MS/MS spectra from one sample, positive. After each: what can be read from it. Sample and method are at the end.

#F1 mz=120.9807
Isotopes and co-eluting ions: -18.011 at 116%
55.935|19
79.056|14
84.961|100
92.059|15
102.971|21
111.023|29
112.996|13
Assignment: Reads as inorganic or metal-containing ion. Retention 22.5 min. CE 30.

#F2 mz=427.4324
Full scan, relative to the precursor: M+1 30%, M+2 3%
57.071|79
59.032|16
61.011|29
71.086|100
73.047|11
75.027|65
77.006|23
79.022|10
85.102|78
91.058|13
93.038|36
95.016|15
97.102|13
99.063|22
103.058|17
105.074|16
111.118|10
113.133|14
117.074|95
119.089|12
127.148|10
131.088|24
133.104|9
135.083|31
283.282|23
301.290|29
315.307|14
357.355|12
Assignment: Low-mass fragments fit 113.133 C8H17+, 111.118 C8H15+, 97.102 C7H13+, 85.102 C6H13+, 71.086 C5H11+. Retention 22.4 min. CE 30.

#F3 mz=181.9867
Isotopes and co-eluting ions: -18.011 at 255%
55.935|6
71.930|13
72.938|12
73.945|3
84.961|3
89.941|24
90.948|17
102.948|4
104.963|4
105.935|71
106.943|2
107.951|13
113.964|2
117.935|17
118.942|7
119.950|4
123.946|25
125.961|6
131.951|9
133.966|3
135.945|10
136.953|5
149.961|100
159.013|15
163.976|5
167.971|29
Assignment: Reads as inorganic or metal-containing ion. Retention 22.6 min. CE 30.

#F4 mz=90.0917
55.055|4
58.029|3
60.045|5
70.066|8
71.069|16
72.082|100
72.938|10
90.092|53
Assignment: Likely formula C4H11NO ([M+H]+, ion C4H12NO+). Retention 22.5 min. CE 30.
Ranked candidates for C4H11NO [M+H]+: Dimethylethanolamine, CN(C)CCO 0.29; 2-(ethylamino)ethanol, CCNCCO 0.04; none of these 0.67
Peak assignments: m/z 90.092 precursor; m/z 72.082 C4H10N+; m/z 60.045 C2H6NO+; m/z 55.055 C4H7+

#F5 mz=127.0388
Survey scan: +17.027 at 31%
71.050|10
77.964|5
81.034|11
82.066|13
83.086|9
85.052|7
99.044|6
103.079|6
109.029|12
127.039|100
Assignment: The ion is C6H7O3+. Retention 22.6 min. CE 30.

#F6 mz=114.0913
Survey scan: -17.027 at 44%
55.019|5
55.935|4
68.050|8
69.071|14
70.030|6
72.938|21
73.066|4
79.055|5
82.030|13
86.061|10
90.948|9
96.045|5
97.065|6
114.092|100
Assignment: The ion is C6H12NO+. Retention 22.5 min. CE 30.

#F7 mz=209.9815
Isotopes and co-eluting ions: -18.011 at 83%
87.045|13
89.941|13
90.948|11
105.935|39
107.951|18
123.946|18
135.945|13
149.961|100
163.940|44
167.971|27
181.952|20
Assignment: Reads as inorganic or metal-containing ion. Retention 22.6 min. CE 30.

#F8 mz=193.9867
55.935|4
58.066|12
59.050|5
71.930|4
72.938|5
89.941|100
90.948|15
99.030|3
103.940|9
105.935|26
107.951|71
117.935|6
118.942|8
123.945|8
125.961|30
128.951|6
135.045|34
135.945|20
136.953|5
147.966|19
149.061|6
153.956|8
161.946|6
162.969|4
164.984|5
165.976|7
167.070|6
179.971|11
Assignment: Reads as inorganic or metal-containing ion. Retention 22.6 min. CE 30.

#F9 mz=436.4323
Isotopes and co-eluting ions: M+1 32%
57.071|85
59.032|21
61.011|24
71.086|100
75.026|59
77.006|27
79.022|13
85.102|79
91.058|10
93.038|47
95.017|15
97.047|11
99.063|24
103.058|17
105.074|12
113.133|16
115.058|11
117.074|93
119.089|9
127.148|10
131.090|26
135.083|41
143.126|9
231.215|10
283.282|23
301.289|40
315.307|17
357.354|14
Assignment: Low-mass fragments fit 113.133 C8H17+, 85.102 C6H13+, 71.086 C5H11+. Retention 22.5 min. CE 30.

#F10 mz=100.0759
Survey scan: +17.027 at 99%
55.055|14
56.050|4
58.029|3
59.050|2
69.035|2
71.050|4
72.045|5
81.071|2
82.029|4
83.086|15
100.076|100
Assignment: Best ion formula, uncertain: C5H10NO+. Retention 22.5 min. CE 30.
Peak assignments: m/z 100.076 precursor; m/z 72.045 C3H6NO+; m/z 71.050 C4H7O+; m/z 59.050 C3H7O+; m/z 58.029 C2H4NO+; m/z 56.050 C3H6N+; m/z 55.055 C4H7+

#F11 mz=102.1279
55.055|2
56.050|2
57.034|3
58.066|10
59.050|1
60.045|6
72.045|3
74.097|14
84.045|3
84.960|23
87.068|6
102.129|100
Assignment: Best ion formula, uncertain: C6H16N+. Retention 22.6 min. CE 30.

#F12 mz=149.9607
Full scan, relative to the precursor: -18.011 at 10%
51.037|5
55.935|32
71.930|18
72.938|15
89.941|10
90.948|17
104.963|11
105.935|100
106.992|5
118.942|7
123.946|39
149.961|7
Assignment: Reads as inorganic or metal-containing ion. Retention 22.7 min. CE 30.

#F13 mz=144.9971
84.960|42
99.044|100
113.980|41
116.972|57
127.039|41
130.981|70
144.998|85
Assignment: Reads as inorganic or metal-containing ion. Retention 22.6 min. CE 30.

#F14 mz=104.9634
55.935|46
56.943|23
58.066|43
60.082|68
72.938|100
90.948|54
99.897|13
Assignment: Likely iron adduct ion: FeCH5O2+. Retention 22.6 min. CE 30.

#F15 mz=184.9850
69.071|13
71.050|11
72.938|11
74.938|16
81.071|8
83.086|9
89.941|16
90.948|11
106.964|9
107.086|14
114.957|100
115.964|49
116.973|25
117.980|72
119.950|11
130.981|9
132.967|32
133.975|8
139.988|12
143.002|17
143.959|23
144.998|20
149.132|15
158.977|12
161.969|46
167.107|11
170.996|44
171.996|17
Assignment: Reads as inorganic or metal-containing ion. Retention 22.6 min. CE 30.

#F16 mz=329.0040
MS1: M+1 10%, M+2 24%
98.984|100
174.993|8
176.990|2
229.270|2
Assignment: The ion is C9H19Cl3O4P+. Likely class: Organic phosphoric acids and derivatives. What was isolated is the M+2 isotope of that ion. Retention 22.6 min. CE 30.

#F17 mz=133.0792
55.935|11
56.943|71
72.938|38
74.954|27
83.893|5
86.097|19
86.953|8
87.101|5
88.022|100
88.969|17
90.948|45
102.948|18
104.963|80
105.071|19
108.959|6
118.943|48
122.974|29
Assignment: Best ion formula, uncertain: C5H13N2S+. Some main peaks are unassigned, so the spectrum may be mixed. The spectrum may be mixed. Retention 22.4 min. CE 30.

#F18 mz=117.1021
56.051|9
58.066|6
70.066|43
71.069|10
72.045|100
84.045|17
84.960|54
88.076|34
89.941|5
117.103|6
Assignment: Likely formula C5H12N2O ([M+H]+, ion C5H13N2O+). A better scan would help confirm this. The spectrum may be mixed. Retention 22.6 min. CE 30.
Ranked candidates for C5H12N2O [M+H]+: Tetramethylurea, CN(C)C(=O)N(C)C 0.48; 3-amino-N,N-dimethylpropanamide, CN(C)C(=O)CCN 0.03; none of these 0.49
Peak assignments: m/z 117.103 precursor; m/z 88.076 C4H10NO+; m/z 72.045 C3H6NO+; m/z 70.066 C4H8N+; m/z 58.066 C3H8N+; m/z 56.051 C3H6N+

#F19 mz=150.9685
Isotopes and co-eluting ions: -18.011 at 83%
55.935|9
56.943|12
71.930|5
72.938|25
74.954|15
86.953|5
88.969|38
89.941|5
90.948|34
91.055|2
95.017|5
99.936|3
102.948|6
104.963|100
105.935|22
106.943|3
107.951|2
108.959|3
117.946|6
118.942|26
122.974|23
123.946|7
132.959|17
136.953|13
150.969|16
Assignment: Reads as inorganic or metal-containing ion. Retention 22.4 min. CE 30.

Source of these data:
Organism: Homo sapiens
Mass spectrometer: Agilent 6545 QTOF
Extract: 80% methanol
Strain: MDA-MB-231
Genotype: control (empty vector)
Material: breast cancer cells
This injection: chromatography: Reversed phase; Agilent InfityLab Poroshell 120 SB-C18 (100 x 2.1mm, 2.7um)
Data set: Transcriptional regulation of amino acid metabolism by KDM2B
